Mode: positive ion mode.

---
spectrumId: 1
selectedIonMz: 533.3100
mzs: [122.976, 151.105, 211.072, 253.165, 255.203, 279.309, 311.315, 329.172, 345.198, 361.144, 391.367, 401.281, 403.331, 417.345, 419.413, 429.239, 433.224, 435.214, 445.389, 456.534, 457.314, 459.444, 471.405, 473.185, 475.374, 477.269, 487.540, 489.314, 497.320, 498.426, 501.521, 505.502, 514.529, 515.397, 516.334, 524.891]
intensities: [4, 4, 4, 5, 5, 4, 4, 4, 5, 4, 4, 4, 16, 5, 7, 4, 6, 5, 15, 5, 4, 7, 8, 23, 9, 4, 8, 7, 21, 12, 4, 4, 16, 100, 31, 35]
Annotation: Ion formula probably C30H45O8+. A better scan would help confirm this. Some main peaks are unassigned, so the spectrum may be mixed. RT 542 s.

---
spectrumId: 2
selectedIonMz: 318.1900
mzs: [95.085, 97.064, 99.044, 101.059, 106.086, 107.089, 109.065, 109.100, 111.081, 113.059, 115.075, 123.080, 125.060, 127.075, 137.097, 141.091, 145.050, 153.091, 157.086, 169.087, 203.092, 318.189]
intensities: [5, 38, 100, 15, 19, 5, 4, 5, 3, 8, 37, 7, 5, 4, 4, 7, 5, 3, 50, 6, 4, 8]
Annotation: C15H28NO6+; most likely C15H24O6 as [M+NH4]+. No structure assigned. (p = 0.87). RT 533 s.
Chance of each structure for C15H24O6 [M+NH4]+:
  CC=COC1C(C2COC(C)(C)O2)OC2OC(C)(C)OC21, p=11%
  not listed, p=89%
Fragment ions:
  95.085 = C7H11+
  97.064 = C6H9O+
  99.044 = C5H7O2+
  101.059 = C5H9O2+
  109.100 = C8H13+
  113.059 = C6H9O2+
  115.075 = C6H11O2+
  123.080 = C8H11O+
  125.060 = C7H9O2+
  141.091 = C8H13O2+
  145.050 = C6H9O4+
  157.086 = C8H13O3+
  169.087 = C9H13O3+
  318.189 = C15H28NO6+ (precursor)

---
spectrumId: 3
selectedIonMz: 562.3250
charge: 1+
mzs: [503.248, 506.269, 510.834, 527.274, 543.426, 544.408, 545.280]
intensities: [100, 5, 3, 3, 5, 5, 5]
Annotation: The ion is C26H54KNO7P+. A better scan would help confirm this. Some main peaks are unassigned, so the spectrum may be mixed. RT 553 s.

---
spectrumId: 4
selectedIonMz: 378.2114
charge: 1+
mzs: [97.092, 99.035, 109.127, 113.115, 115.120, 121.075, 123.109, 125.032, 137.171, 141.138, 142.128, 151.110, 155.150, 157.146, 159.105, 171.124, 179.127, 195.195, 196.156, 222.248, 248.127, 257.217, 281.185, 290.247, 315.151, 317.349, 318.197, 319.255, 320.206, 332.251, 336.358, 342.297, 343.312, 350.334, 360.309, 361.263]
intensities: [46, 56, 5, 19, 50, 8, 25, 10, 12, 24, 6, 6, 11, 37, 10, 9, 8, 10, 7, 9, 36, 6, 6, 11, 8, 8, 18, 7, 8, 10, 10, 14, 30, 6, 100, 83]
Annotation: Fragments with one fitting formula: 171.124 C7H15N4O+, 141.138 C8H17N2+. RT 537 s.

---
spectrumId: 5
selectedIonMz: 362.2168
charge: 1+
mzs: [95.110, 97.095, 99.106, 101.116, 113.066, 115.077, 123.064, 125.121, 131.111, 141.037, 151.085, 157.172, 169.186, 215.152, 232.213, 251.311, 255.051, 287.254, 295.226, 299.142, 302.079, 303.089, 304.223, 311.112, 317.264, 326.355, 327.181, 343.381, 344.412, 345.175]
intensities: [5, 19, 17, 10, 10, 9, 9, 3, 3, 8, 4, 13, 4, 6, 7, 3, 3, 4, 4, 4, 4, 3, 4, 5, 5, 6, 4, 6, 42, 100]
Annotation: The ion is C17H32NO7+. A better scan would help confirm this. RT 561 s.

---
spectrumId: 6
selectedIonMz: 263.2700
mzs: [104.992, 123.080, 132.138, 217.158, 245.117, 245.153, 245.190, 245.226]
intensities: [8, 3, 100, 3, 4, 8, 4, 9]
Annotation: Ion formula probably C14H35N2O2+. (p = 0.74). RT 567 s.
Fragment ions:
  132.138 = C7H18NO+

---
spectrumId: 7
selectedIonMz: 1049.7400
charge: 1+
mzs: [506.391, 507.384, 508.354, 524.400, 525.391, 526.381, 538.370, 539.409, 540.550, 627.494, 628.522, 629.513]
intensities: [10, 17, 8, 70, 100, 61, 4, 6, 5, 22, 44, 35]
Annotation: Ion formula probably C52H109N2O14P2+. The selected precursor is its M+2 isotope peak. RT 554 s.

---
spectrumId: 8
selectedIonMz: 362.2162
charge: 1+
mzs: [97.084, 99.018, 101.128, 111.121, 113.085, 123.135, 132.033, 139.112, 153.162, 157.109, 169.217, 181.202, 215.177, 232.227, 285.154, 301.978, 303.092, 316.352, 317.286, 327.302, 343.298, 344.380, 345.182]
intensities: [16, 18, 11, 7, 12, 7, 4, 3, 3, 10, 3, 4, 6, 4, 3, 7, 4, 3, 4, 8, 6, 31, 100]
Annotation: The ion is C17H32NO7+. A better scan would help confirm this. RT 537 s.

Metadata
Sample origin: Homo sapiens
MS platform: LTQ Velos ETD
Preparation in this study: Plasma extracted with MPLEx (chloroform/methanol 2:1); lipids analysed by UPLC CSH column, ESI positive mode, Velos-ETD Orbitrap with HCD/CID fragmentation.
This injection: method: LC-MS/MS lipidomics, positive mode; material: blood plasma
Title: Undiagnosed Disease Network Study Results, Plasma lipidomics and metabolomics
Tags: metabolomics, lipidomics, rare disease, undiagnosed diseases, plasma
